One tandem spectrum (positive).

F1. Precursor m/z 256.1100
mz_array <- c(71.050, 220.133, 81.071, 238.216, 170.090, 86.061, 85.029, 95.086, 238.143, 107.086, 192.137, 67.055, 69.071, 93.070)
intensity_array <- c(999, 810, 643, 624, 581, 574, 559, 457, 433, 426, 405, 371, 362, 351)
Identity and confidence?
Ranked ion formulas (unconfirmed): C13H19ClNO2+ (score 0.30, explains 76%). Precursor loses HCl to 220.133. By mass alone: 107.086 C8H11+, 95.086 C7H11+, 93.070 C7H9+, 86.061 C4H8NO+, 85.029 C4H5O2+, 81.071 C6H9+, 71.050 C4H7O+, 69.071 C5H9+, 67.055 C5H7+. Retention 3.9 min.

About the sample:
Source given for the study: chemicals
Mass spectrometer: Q Exactive Plus
Preparation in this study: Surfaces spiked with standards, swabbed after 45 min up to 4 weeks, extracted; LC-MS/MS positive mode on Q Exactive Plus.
Setting: Bench surface
Material: carnitine
Time: 10080 min
Dose: 10 uM
Data set: Swabbing Project Massive Documents data
Tags: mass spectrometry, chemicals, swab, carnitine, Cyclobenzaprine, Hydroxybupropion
